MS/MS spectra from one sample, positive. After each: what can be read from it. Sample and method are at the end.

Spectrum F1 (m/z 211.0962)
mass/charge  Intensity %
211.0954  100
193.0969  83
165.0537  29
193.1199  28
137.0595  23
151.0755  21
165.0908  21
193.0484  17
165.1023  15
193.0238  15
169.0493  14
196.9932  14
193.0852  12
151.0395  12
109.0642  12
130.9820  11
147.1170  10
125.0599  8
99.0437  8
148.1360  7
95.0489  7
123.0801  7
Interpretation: Ion formula probably C11H15O4+. Eluted at 0.9 min.

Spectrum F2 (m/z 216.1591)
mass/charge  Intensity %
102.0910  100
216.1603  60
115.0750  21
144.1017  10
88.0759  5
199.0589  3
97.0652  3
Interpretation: Formula candidates: C11H22NO3+ 0.68. The first would be C11H21NO3 as [M+H]+. Assuming C11H22NO3+: fragments: 144.1017 C7H14NO2+, 115.0750 C6H11O2+, 102.0910 C5H12NO+, 88.0759 C4H10NO+. Eluted at 1.1 min.

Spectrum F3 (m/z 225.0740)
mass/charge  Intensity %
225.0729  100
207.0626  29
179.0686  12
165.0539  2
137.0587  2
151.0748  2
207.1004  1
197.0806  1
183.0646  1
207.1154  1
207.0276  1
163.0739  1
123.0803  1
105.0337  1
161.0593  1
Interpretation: Precursor loses H2O to 207.0626, CH2O2 to 179.0686. Fragments with one fitting formula: 151.0748 C9H11O2+. Eluted at 1.8 min.

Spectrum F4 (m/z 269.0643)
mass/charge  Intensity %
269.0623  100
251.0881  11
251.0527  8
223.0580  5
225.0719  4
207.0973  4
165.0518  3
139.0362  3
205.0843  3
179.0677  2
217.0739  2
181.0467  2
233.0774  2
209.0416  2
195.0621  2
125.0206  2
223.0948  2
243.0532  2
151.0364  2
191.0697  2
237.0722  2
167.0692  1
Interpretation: Precursor loses H2O to 251.0527, CH2O2 to 223.0580. Eluted at 2.0 min.

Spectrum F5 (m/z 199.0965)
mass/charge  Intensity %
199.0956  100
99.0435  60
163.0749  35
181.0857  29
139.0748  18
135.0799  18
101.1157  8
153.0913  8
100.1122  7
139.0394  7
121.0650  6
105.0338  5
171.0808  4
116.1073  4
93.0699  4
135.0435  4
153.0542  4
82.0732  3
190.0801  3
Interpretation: Ion C10H15O4+, likely [M+H]+ of C10H14O4; structure open. Eluted at 2.2 min.
Peak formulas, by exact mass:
  93.0699 = C7H9+
  99.0435 = C5H7O2+
  105.0338 = C7H5O+
  121.0650 = C8H9O+
  135.0435 = C8H7O2+
  135.0799 = C9H11O+
  139.0394 = C7H7O3+
  139.0748 = C8H11O2+
  153.0542 = C8H9O3+
  153.0913 = C9H13O2+
  163.0749 = C10H11O2+
  181.0857 = C10H13O3+
  199.0956 = precursor
Candidates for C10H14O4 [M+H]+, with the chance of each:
  20% 1-(2-methyl-5-oxooxolan-2-yl)pentane-1,4-dione, CC(=O)CCC(=O)C1(C)CCC(=O)O1
  80% not listed

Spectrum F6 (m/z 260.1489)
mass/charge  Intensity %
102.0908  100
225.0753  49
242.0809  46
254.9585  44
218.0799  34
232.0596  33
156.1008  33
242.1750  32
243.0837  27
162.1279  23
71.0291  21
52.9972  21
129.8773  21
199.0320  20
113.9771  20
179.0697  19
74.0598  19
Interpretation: Fragments with one fitting formula: 102.0908 C5H12NO+, 74.0598 C3H8NO+. Eluted at 2.3 min.

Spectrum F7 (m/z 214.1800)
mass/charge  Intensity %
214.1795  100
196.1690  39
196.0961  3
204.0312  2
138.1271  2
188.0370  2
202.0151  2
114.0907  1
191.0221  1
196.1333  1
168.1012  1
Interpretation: Ion C12H24NO2+, likely [M+H]+ of C12H23NO2; structure open. Eluted at 2.4 min.
Peak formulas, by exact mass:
  138.1271 = C9H16N+
  196.1690 = C12H22NO+
  214.1795 = precursor

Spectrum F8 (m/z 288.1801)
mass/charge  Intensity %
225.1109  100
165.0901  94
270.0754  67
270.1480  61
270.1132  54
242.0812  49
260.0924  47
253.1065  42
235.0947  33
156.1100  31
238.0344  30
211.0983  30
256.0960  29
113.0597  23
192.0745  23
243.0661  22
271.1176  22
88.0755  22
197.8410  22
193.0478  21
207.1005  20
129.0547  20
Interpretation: Fragments with one fitting formula: 113.0597 C6H9O2+, 88.0755 C4H10NO+. Eluted at 3.7 min.

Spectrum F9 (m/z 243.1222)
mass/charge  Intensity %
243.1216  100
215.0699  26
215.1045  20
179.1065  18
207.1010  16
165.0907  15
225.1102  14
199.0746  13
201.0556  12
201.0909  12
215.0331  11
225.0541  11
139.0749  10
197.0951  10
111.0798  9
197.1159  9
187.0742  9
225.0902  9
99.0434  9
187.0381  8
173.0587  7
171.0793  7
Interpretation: Ion formula probably C12H19O5+. Eluted at 3.8 min.

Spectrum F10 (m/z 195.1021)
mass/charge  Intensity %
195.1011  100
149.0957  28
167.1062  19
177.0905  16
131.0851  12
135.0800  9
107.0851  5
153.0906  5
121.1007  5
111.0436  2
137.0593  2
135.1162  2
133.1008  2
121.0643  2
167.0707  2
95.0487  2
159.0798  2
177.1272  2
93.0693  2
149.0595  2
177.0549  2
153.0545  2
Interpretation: Precursor loses H2O to 177.0905, CO to 167.1062, CH2O2 to 149.0957, CH2O2 + H2O to 131.0851. Fragments with one fitting formula: 167.1062 C10H15O2+, 153.0906 C9H13O2+, 153.0545 C8H9O3+, 149.0957 C10H13O+, 137.0593 C8H9O2+, 135.1162 C10H15+, 135.0800 C9H11O+, 133.1008 C10H13+, 131.0851 C10H11+, 121.1007 C9H13+, 121.0643 C8H9O+, 111.0436 C6H7O2+, 107.0851 C8H11+, 95.0487 C6H7O+, 93.0693 C7H9+. Eluted at 3.9 min.

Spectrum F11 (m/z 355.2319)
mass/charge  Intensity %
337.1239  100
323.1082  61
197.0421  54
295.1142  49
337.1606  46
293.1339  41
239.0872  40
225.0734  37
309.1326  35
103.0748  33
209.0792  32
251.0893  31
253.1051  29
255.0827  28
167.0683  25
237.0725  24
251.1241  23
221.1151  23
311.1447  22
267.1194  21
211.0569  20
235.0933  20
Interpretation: Ion formula probably C16H35O8+. Another ion of the same compound would help confirm this. Eluted at 4.4 min.

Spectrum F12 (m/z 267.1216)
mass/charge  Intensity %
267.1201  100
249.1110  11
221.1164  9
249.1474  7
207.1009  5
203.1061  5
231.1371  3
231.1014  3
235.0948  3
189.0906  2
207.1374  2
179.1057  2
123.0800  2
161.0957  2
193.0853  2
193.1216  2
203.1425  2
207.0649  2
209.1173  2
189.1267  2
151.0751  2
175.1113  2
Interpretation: Precursor loses H2O to 249.1110, CH2O2 to 221.1164, C2H4O2 to 207.1009, CH2O2 + H2O to 203.1061. Fragments with one fitting formula: 151.0751 C9H11O2+, 123.0800 C8H11O+. Eluted at 4.5 min.

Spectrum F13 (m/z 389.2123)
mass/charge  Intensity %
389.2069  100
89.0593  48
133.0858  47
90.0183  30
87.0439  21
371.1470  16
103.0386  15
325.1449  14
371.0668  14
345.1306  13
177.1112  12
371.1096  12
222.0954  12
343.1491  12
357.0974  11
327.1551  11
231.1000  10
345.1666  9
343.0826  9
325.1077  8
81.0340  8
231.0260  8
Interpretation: Fragments with one fitting formula: 133.0858 C6H13O3+, 103.0386 C4H7O3+, 89.0593 C4H9O2+, 87.0439 C4H7O2+. Eluted at 4.6 min.

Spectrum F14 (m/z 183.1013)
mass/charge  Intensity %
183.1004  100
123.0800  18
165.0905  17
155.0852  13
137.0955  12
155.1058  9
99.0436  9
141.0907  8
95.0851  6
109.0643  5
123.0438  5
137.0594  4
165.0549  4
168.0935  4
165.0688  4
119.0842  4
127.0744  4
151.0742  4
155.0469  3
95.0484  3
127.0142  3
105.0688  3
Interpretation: Ion C10H15O3+, likely [M+H]+ of C10H14O3; structure open. Eluted at 5.0 min.
Peak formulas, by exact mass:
  95.0484 = C6H7O+
  95.0851 = C7H11+
  99.0436 = C5H7O2+
  105.0688 = C8H9+
  109.0643 = C7H9O+
  119.0842 = C9H11+
  123.0438 = C7H7O2+
  123.0800 = C8H11O+
  127.0744 = C7H11O2+
  137.0594 = C8H9O2+
  137.0955 = C9H13O+
  141.0907 = C8H13O2+
  151.0742 = C9H11O2+
  155.1058 = C9H15O2+
  165.0905 = C10H13O2+
  183.1004 = precursor

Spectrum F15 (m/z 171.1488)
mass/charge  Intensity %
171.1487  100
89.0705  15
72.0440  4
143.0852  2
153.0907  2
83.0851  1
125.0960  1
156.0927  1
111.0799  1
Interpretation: Tentatively 3-Cyclohexyl-1,1-dimethylurea, CN(C)C(=O)NC1CCCCC1 or a related isomer (C9H18N2O, [M+H]+). Eluted at 5.0 min.
Peak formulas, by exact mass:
  72.0440 = C3H6NO+
  83.0851 = C6H11+
  89.0705 = C3H9N2O+
  111.0799 = C7H11O+
  125.0960 = C8H13O+
  171.1487 = precursor
Candidates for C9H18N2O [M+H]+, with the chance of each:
  31% 3-Cyclohexyl-1,1-dimethylurea, CN(C)C(=O)NC1CCCCC1
  69% not listed

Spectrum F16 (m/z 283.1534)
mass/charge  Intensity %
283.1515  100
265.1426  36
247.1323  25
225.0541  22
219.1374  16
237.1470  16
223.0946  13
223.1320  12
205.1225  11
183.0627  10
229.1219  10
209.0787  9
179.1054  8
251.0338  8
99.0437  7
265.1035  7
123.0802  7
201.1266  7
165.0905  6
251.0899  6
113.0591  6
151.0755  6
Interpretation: Ion C15H23O5+, likely [M+H]+ of C15H22O5; structure open. Eluted at 5.1 min.
Peak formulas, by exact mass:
  99.0437 = C5H7O2+
  113.0591 = C6H9O2+
  123.0802 = C8H11O+
  151.0755 = C9H11O2+
  165.0905 = C10H13O2+
  179.1054 = C11H15O2+
  201.1266 = C14H17O+
  205.1225 = C13H17O2+
  219.1374 = C14H19O2+
  223.1320 = C13H19O3+
  229.1219 = C15H17O2+
  237.1470 = C14H21O3+
  247.1323 = C15H19O3+
  265.1426 = C15H21O4+
  283.1515 = precursor
Candidates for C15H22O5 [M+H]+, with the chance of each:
  14% artemisinin, CC1CCC2C(C)C(=O)OC3OC4(C)CCC1C32OO4
  4% CCC1C(=O)OC2OC3(C)CCC4CCCC1C42OO3
  4% 3,4-dimethyl-5-carboxypropyl-2-furanpentanoic acid, Cc1c(CCCCC(=O)O)oc(CCCC(=O)O)c1C
  78% not listed

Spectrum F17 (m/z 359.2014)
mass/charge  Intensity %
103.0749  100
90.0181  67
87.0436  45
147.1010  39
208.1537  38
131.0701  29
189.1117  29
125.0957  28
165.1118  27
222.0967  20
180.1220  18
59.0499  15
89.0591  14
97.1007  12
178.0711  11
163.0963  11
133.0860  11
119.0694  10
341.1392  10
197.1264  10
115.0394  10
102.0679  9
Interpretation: Fragments with one fitting formula: 165.1118 C7H17O4+, 163.0963 C7H15O4+, 147.1010 C7H15O3+, 131.0701 C6H11O3+, 125.0957 C8H13O+, 119.0694 C5H11O3+, 103.0749 C5H11O2+, 97.1007 C7H13+, 89.0591 C4H9O2+, 87.0436 C4H7O2+. Formula candidates: C13H31N2O9+ 0.08. Eluted at 5.3 min.

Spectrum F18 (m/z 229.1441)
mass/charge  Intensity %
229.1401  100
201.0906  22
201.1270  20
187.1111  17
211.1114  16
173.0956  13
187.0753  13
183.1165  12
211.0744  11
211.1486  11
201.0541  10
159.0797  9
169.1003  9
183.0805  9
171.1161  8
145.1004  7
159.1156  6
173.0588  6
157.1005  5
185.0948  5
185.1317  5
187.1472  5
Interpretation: Fragments with one fitting formula: 171.1161 C13H15+, 169.1003 C13H13+, 157.1005 C12H13+. Eluted at 6.0 min.

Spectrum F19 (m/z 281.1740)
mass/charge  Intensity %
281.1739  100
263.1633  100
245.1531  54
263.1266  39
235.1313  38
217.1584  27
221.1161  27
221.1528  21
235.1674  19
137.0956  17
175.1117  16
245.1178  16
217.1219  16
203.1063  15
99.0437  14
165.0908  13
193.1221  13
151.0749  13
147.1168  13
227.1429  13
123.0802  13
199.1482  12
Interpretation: Ion C16H25O4+, likely [M+H]+ of C16H24O4; structure open. Eluted at 6.0 min.
Peak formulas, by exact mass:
  99.0437 = C5H7O2+
  123.0802 = C8H11O+
  137.0956 = C9H13O+
  147.1168 = C11H15+
  151.0749 = C9H11O2+
  165.0908 = C10H13O2+
  175.1117 = C12H15O+
  193.1221 = C12H17O2+
  199.1482 = C15H19+
  203.1063 = C13H15O2+
  217.1219 = C14H17O2+
  217.1584 = C15H21O+
  221.1161 = C13H17O3+
  221.1528 = C14H21O2+
  227.1429 = C16H19O+
  235.1313 = C14H19O3+
  235.1674 = C15H23O2+
  245.1531 = C16H21O2+
  263.1633 = C16H23O3+
  281.1739 = precursor
Candidates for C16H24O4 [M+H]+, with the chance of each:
  46% CC1CCCC=CC2CC(O)CC2C(O)C=CC(=O)O1
  54% not listed

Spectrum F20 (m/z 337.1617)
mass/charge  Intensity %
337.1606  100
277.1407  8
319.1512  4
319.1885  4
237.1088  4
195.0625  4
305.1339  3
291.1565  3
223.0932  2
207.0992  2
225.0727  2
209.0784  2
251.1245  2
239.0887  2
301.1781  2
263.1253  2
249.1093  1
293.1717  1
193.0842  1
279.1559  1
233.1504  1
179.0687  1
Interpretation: Precursor loses H2O to 319.1512, CO2 to 293.1717, CH2O2 to 291.1565, C2H4O2 to 277.1407. Eluted at 6.3 min.

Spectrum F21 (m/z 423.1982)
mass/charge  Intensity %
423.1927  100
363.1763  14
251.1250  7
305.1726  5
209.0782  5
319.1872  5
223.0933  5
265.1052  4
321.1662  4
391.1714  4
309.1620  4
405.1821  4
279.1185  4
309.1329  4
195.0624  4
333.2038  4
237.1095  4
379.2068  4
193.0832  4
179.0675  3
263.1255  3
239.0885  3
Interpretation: Precursor loses CH4O to 391.1714, CO2 to 379.2068, C2H4O2 to 363.1763. Eluted at 6.8 min.

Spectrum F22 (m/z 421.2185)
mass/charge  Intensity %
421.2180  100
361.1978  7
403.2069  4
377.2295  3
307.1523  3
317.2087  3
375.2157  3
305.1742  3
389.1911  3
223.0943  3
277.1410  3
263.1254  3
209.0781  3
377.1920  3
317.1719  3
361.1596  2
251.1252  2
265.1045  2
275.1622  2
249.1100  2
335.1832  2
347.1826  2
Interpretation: Ion formula probably C21H34NaO7+. Eluted at 7.4 min.
Peak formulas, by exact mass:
  209.0781 = C9H14NaO4+
  251.1252 = C12H20NaO4+
  263.1254 = C13H20NaO4+
  265.1045 = C12H18NaO5+
  275.1622 = C17H23O3+
  277.1410 = C14H22NaO4+
  305.1742 = C18H25O4+
  307.1523 = C17H23O5+
  317.1719 = C17H26NaO4+
  335.1832 = C19H27O5+
  347.1826 = C18H28NaO5+
  361.1978 = C19H30NaO5+
  377.1920 = C19H30NaO6+
  377.2295 = C20H34NaO5+
  389.1911 = C20H30NaO6+
  403.2069 = C21H32NaO6+
  421.2180 = precursor

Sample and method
Source given for the study: environmental samples
Mass spectrometer: LTQ Orbitrap Elite
Material: sea spray aerosol on filter
Project: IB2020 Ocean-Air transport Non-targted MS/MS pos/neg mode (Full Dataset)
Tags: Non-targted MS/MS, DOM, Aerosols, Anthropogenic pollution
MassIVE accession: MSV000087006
